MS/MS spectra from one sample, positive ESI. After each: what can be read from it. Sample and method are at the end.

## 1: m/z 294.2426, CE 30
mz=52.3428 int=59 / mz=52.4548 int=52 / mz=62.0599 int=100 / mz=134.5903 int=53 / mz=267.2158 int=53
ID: Best ion formula, uncertain: C18H32NO2+. This scan alone may not settle the call. Some main peaks are unassigned, so the spectrum may be mixed. The spectrum may be mixed. Retention 122 s.

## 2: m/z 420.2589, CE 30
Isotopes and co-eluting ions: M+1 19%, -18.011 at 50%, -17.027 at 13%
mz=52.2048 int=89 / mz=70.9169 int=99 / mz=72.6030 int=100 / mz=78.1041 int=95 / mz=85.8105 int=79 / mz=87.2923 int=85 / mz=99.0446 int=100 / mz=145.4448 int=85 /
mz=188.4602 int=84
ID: Best ion formula, uncertain: C20H38NO8+. Some main peaks are unassigned, so the spectrum may be mixed. Retention 123 s.

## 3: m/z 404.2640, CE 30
mz=88.1119 int=100 = C5H14N+ / mz=99.0444 int=41 = C5H7O2+ / mz=102.1284 int=38 = C6H16N+ / mz=113.0600 int=54 = C6H9O2+ / mz=132.1352 int=39 / mz=164.0305 int=42 / mz=169.0849 int=35 = C9H13O3+ / mz=200.0736 int=36
ID: Best ion formula, uncertain: C20H38NO7+. This scan alone may not settle the call. Confidence 0.70. The spectrum may be mixed. Retention 123 s.

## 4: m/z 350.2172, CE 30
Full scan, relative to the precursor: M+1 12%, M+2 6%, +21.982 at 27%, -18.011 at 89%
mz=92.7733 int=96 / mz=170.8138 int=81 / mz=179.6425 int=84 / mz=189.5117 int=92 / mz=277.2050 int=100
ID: Ion formula C16H32NO7+; adduct and structure open. This scan alone may not settle the call. Some main peaks are unassigned, so the spectrum may be mixed. Retention 123 s.

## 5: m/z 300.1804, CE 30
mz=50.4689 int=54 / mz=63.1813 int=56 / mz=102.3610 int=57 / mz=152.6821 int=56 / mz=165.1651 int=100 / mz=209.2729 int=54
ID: Best ion formula, uncertain: C15H26NO5+. This scan alone may not settle the call. Some main peaks are unassigned, so the spectrum may be mixed. The spectrum may be mixed. Retention 124 s.

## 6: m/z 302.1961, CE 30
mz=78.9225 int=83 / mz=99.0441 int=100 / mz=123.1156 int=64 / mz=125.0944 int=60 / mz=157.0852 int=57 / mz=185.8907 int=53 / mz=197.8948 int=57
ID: Best ion formula, uncertain: C15H28NO5+. The spectrum may be mixed. Retention 125 s.

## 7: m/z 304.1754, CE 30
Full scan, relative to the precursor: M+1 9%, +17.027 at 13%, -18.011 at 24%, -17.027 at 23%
mz=54.9135 int=72 / mz=92.0196 int=68 / mz=97.0652 int=93 = C6H9O+ / mz=109.1004 int=88 = C8H13+ / mz=127.0755 int=100 = C7H11O2+ / mz=259.8373 int=81
ID: Best ion formula, uncertain: C14H26NO6+. This scan alone may not settle the call. Confidence 0.71. Retention 125 s.
Possible structures for C14H22O6 [M+NH4]+ (probability): 30% C=C(C)C(=O)OCCOCCOCCOC(=O)C(=C)C | 70% none of these

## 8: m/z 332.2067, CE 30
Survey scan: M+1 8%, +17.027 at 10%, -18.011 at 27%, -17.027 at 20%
mz=51.2721 int=72 / mz=95.0856 int=100 = C7H11+ / mz=169.0853 int=87 = C9H13O3+
ID: Best ion formula, uncertain: C16H30NO6+. This scan alone may not settle the call. Confidence 0.77. Retention 125 s.

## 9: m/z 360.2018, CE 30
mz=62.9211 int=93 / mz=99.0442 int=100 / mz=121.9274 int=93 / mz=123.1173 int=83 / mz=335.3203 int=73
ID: Best ion formula, uncertain: C17H30NO7+. This scan alone may not settle the call. Some main peaks are unassigned, so the spectrum may be mixed. The spectrum may be mixed. Retention 125 s.

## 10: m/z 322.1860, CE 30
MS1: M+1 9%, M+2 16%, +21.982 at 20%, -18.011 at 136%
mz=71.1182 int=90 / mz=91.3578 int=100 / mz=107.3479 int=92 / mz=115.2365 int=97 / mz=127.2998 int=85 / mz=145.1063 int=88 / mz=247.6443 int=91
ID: Best ion formula, uncertain: C14H28NO7+. This scan alone may not settle the call. Some main peaks are unassigned, so the spectrum may be mixed. Retention 125 s.

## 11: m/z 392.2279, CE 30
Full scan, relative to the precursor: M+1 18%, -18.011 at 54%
mz=62.8993 int=54 / mz=88.1120 int=70 = C5H14N+ / mz=89.0987 int=51 / mz=97.0646 int=100 = C6H9O+ / mz=99.0438 int=96 = C5H7O2+ / mz=115.0756 int=48 = C6H11O2+ / mz=123.0808 int=97 = C8H11O+ / mz=149.0232 int=88 = C8H5O3+ /
mz=150.0264 int=94 / mz=153.0906 int=56 = C9H13O2+ / mz=163.9182 int=58 / mz=169.0864 int=65 = C9H13O3+ / mz=198.8248 int=53 / mz=327.2283 int=50
ID: Best ion formula, uncertain: C18H34NO8+. This scan alone may not settle the call. Confidence 0.71. Retention 126 s.

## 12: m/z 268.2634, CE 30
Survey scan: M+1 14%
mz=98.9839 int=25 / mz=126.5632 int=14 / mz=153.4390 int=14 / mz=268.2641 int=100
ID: Best ion formula, uncertain: C17H34NO+. This scan alone may not settle the call. Retention 126 s.

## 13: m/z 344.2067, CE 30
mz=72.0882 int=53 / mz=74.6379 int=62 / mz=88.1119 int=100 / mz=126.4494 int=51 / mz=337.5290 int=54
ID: Best ion formula, uncertain: C17H30NO6+. This ion alone may not settle the call. Some main peaks are unassigned, so the spectrum may be mixed. The spectrum may be mixed. Retention 127 s.

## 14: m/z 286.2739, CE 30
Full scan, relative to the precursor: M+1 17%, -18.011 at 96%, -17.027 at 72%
mz=50.8220 int=8 / mz=100.2724 int=8 / mz=199.3254 int=8 / mz=238.2545 int=11 / mz=250.2540 int=11 / mz=268.2631 int=100 = C17H34NO+
ID: Ion C17H36NO2+, likely [M+H]+ of C17H35NO2; structure open. Confidence 0.98. Retention 128 s.

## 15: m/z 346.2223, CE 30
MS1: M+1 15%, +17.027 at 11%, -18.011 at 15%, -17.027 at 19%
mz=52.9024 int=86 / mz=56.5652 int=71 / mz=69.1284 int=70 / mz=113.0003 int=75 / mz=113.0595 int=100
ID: Ion formula C17H32NO6+; adduct and structure open. This scan alone may not settle the call. Some main peaks are unassigned, so the spectrum may be mixed. Retention 128 s.

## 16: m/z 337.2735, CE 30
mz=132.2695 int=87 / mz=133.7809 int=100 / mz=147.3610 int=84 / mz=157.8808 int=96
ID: Ion formula C21H37O3+; adduct and structure open. This scan alone may not settle the call. Some main peaks are unassigned, so the spectrum may be mixed. The spectrum may be mixed. Retention 128 s.

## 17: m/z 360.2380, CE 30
mz=88.1120 int=100 = C5H14N+ / mz=97.0649 int=67 = C6H9O+ / mz=99.0441 int=94 = C5H7O2+ / mz=109.1007 int=70 = C8H13+
ID: Best ion formula, uncertain: C18H34NO6+. This scan alone may not settle the call. Confidence 0.88. The spectrum may be mixed. Retention 128 s.

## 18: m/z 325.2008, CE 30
mz=123.0801 int=100 = C8H11O+ / mz=150.0263 int=59 / mz=169.0858 int=66 = C9H13O3+ / mz=225.6053 int=48
ID: Best ion formula, uncertain: C18H29O5+. This scan alone may not settle the call. Confidence 0.78. The spectrum may be mixed. Retention 128 s.

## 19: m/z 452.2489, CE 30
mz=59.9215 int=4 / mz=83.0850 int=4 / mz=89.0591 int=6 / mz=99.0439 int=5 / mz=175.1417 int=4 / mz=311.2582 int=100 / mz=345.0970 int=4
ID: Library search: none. Tentative formulas, best first: C20H38NO10+ (73% of fragment height). The first would be C20H34O10 as [M+NH4]+. Under C20H38NO10+: fragments: 311.2582 C19H35O3+, 99.0439 C5H7O2+, 89.0591 C4H9O2+, 83.0850 C6H11+. The spectrum may be mixed. Retention 128 s.

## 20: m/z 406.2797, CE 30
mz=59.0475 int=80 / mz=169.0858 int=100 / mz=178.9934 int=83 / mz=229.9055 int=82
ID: Best ion formula, uncertain: C20H40NO7+. This ion alone may not settle the call. Some main peaks are unassigned, so the spectrum may be mixed. The spectrum may be mixed. Retention 129 s.

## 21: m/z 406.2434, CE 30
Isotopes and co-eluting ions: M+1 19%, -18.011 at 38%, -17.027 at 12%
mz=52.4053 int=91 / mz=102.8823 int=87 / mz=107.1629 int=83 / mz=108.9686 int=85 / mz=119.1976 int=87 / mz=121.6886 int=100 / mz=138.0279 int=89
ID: Best ion formula, uncertain: C19H36NO8+. This scan alone may not settle the call. Some main peaks are unassigned, so the spectrum may be mixed. Retention 129 s.

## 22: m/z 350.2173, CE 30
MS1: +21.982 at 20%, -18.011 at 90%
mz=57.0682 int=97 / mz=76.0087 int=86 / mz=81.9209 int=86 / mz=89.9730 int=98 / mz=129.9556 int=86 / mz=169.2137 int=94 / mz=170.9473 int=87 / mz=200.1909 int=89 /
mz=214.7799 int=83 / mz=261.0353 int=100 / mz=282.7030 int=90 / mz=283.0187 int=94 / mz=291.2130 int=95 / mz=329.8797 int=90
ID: Ion formula C16H32NO7+; adduct and structure open. This scan alone may not settle the call. Some main peaks are unassigned, so the spectrum may be mixed. Retention 129 s.

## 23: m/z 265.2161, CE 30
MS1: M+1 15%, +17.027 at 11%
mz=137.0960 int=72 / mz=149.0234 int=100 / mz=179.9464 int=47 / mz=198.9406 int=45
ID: Best ion formula, uncertain: C17H29O2+. This scan alone may not settle the call. Retention 129 s.

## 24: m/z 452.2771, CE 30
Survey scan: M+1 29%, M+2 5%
mz=85.9557 int=3 / mz=88.1118 int=5 = C5H14N+ / mz=99.0440 int=4 / mz=123.1172 int=5 = C9H15+ / mz=184.0732 int=7 = C5H15NO4P+ / mz=311.2578 int=100 = C19H35O3+ / mz=312.2597 int=5 / mz=316.0479 int=4
ID: Best ion formula, uncertain: C21H43NO7P+. Likely class: Glycerophospholipids. Confidence 0.82. Retention 129 s.

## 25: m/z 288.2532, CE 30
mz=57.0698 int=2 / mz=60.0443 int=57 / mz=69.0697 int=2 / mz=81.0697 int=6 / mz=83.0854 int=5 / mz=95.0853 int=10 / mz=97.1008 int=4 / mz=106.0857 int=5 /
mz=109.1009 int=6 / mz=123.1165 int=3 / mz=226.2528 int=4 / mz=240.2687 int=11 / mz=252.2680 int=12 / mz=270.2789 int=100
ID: Ion formula C16H34NO3+; adduct and structure open. Some main peaks are unassigned, so the spectrum may be mixed. The spectrum may be mixed. Retention 130 s.

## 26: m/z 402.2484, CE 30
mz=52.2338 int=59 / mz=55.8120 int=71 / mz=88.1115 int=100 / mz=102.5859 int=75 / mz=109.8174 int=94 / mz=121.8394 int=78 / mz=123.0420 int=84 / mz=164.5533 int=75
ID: Best ion formula, uncertain: C20H36NO7+. This ion alone may not settle the call. Some main peaks are unassigned, so the spectrum may be mixed. The spectrum may be mixed. Retention 130 s.

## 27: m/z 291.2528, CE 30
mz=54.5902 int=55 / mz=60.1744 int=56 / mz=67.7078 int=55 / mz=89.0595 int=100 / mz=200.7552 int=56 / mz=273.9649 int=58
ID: Ion formula C16H35O4+; adduct and structure open. This scan alone may not settle the call. Some main peaks are unassigned, so the spectrum may be mixed. The spectrum may be mixed. Retention 131 s.

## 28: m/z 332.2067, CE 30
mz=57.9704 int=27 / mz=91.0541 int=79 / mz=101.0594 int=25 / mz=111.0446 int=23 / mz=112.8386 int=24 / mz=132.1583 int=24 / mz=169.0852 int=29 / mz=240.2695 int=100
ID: Best ion formula, uncertain: C16H30NO6+. This scan alone may not settle the call. The spectrum may be mixed. Retention 131 s.

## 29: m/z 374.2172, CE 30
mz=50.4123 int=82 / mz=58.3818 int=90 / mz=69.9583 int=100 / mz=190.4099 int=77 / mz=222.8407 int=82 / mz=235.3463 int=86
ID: Best ion formula, uncertain: C18H32NO7+. This ion alone may not settle the call. Some main peaks are unassigned, so the spectrum may be mixed. The spectrum may be mixed. Retention 131 s.

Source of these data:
Source: Caenorhabditis elegans
Instrument: Thermo Orbitrap ID-X Tribrid
This injection: genotype: wild type; material: whole worms (day 1 adults); time: day 1 adult; medium: NGM plates with OP50, 51 mM NaCl; method: positive mode lipidomics, C18; chromatography: Reversed phase; Thermo Accucore Vanquish C18+ UHPLC (100 x 2.1mm, 1.5um)
Dataset: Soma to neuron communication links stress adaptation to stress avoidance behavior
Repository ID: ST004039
